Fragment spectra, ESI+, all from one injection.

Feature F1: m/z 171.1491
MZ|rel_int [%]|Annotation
55.0548|3|
62.9823|6|
72.0446|49|C3H6NO+ (C6H13N lost)
77.8737|3|
83.0859|12|C6H11+ (C3H8N2O lost)
89.0709|83|C3H9N2O+ (C6H10 lost)
100.1126|4|C6H14N+ (C3H5NO lost)
129.9163|3|
130.0613|12|
171.1490|100|C9H19N2O+ precursor
Result: Likely formula C9H18N2O ([M+H]+, ion C9H19N2O+). Confidence 0.88. Elutes at 543 s.
Chance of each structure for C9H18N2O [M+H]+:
3-Cyclohexyl-1,1-dimethylurea, CN(C)C(=O)NC1CCCCC1: 0.27
none of these: 0.73

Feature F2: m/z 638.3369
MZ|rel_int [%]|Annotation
57.0704|42|C4H9+
215.1432|23|C15H19O+
223.0520|100|C11H12O3P+
271.2052|36|C19H27O+
279.1140|55|C15H20O3P+
335.1762|31|
453.1223|33|C21H27O7P2+ (C12H27N lost)
509.1853|71|C25H35O7P2+ (C8H19N lost)
565.2474|28|C29H43O7P2+ (C4H11N lost)
621.3117|38|C33H51O7P2+ (NH3 lost)
Result: [M+NH4]+ of C33H50O7P2; best candidate, uncertain: CC(C)(C)c1ccc(OP2OCC3(CO2)COP(=O)(Oc2ccc(C(C)(C)C)cc2C(C)(C)C)OC3)c(C(C)(C)C)c1. Confidence 0.55. Elutes at 543 s.
Chance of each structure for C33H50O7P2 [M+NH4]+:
CC(C)(C)c1ccc(OP2OCC3(CO2)COP(=O)(Oc2ccc(C(C)(C)C)cc2C(C)(C)C)OC3)c(C(C)(C)C)c1: 0.55
none of these: 0.45

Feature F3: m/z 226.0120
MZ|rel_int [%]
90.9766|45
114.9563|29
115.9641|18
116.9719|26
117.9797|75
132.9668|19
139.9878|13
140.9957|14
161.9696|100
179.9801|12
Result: Likely inorganic or metal-containing ion. Confidence 0.80. Elutes at 544 s.

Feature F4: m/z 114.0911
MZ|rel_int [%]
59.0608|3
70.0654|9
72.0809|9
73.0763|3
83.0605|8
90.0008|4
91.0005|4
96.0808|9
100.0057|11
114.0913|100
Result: Ion formula probably C6H12NO+. Elutes at 545 s.

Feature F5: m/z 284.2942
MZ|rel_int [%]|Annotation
55.0548|3|C4H7+
69.0703|8|C5H9+
70.0655|9|C4H8N+
71.0859|4|C5H11+
80.9480|3|
83.0855|3|C6H11+
84.0808|5|C5H10N+
233.9009|4|
261.8952|3|
284.2946|100|C18H38NO+ precursor
Result: Likely formula C18H37NO ([M+H]+, ion C18H38NO+). Confidence 0.77. Elutes at 545 s.

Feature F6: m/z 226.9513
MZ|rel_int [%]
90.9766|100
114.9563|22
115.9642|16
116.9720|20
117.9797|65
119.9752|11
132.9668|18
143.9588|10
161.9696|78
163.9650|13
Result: Likely inorganic or metal-containing ion. Confidence 0.80. Elutes at 547 s.

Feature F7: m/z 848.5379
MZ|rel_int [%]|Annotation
57.0703|5|C4H9+
67.0546|6|C5H7+
81.0701|10|C6H9+
86.0965|46|C5H12N+
95.0856|9|C7H11+
146.9818|100|C2H5NaO4P+
184.0736|15|
597.4866|16|
721.4805|8|
780.5507|13|
Result: Ion formula probably C45H80NNaO10P+. This ion alone may not settle the call. Confidence 0.70. Elutes at 548 s.

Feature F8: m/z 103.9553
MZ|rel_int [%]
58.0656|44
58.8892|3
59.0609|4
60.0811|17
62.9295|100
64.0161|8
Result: No annotation. Elutes at 548 s.

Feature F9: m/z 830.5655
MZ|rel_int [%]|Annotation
67.0545|5|C5H7+
81.0701|4|
86.0965|57|C5H12N+
91.0541|4|
95.0855|10|C7H11+
145.1011|3|
146.9818|100|C2H5NaO4P+
184.0733|35|
341.3048|4|
647.5007|26|
Result: Likely formula C46H82NO8P ([M+Na]+, ion C46H82NNaO8P+). Likely class: Glycerophospholipids. Confidence 0.90. Elutes at 549 s.

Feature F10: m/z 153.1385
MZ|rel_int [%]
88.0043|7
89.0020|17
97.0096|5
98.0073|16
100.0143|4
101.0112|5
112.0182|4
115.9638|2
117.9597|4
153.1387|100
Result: Ion formula probably C9H17N2+. This ion alone may not settle the call. Elutes at 549 s.

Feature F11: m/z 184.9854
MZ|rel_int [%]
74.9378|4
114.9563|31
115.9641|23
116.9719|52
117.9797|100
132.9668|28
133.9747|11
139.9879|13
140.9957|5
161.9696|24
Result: Likely inorganic or metal-containing ion. Confidence 0.80. Elutes at 554 s.

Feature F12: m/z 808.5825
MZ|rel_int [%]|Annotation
67.0545|3|
81.0700|5|C6H9+
86.0965|33|C5H12N+
95.0855|5|C7H11+
124.9999|5|
146.9818|51|C2H5NaO4P+
184.0733|100|
185.0769|3|
625.5161|7|
Result: Ion formula probably C44H84NNaO8P+. Confidence 0.52. Elutes at 555 s.

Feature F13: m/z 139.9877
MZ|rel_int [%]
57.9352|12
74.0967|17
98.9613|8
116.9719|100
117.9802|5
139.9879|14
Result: Likely inorganic or metal-containing ion. This scan alone may not settle the call. Confidence 0.78. Elutes at 556 s.

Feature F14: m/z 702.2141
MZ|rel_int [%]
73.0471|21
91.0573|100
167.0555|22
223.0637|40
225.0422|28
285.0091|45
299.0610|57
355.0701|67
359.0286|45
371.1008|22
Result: Likely siloxane background ion. Confidence 0.95. Elutes at 557 s.

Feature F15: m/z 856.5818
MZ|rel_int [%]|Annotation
86.0965|62|C5H12N+
95.0857|9|C7H11+
124.9993|6|
146.9818|100|C2H5NaO4P+
184.0732|41|
279.2495|6|
673.5166|31|
674.5162|5|
739.1689|5|
750.3232|6|
Result: Tentatively the lipid PC 40:6 (C48H84NO8P, [M+Na]+). Confidence 0.51. Elutes at 558 s.

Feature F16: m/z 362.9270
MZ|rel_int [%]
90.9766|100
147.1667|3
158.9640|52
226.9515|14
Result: Likely salt cluster ion: C5H5O10Na6+. Confidence 0.94. Elutes at 558 s.

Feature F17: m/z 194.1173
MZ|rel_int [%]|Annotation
58.0656|19|C3H8N+ (C8H8O2 lost)
89.0596|4|
107.0494|2|
135.0440|52|C8H7O2+ (C3H9N lost)
136.0467|2|
194.1176|100|C11H16NO2+ precursor
Result: [M]+ of C11H16NO2; best candidate, uncertain: (4-carboxyphenyl)methyl-trimethylazanium, C[N+](C)(C)Cc1ccc(C(=O)O)cc1. Confidence 0.57. Elutes at 559 s.
Chance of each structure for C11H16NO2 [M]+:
(4-carboxyphenyl)methyl-trimethylazanium, C[N+](C)(C)Cc1ccc(C(=O)O)cc1: 0.57
(3-carboxyphenyl)methyl-trimethylazanium, C[N+](C)(C)Cc1cccc(C(=O)O)c1: 0.06
none of these: 0.37

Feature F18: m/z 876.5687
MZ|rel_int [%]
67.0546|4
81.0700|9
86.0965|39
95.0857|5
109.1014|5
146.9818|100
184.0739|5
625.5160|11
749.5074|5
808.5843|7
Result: Small ions: 95.0857 C7H11+, 86.0965 C5H12N+, 81.0700 C6H9+. Elutes at 559 s.

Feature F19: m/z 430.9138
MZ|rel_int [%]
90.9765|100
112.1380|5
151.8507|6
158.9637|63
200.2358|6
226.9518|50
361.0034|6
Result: Likely salt cluster ion: C6H6O12Na7+. Confidence 0.84. Elutes at 562 s.

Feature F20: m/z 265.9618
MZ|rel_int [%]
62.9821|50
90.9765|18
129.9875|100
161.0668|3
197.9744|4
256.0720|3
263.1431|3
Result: Likely inorganic or metal-containing ion. Confidence 0.80. Elutes at 564 s.

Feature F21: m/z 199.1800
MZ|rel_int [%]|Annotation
64.9778|4|
74.0967|30|C4H12N+ (C7H11NO lost)
90.9767|38|
100.0756|10|C5H10NO+ (C6H13N lost)
102.0913|12|C5H12NO+ (C6H11N lost)
158.1540|100|C9H20NO+ (C2H3N lost)
159.1581|3|
199.1810|9|C11H23N2O+ precursor
Result: Ion formula probably C11H23N2O+. Confidence 0.89. Elutes at 566 s.

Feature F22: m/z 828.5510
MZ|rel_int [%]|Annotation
57.0702|5|C4H9+
71.0733|5|
86.0964|61|C5H12N+
95.0854|5|C7H11+
146.9818|100|C2H5NaO4P+
184.0739|27|
623.5020|4|
645.4855|29|
646.4957|3|
769.4771|5|C43H71NaO8P+ (C3H9N lost)
Result: Likely formula C46H80NO8P ([M+Na]+, ion C46H80NNaO8P+). Likely class: Glycerophospholipids. Confidence 0.82. Elutes at 569 s.
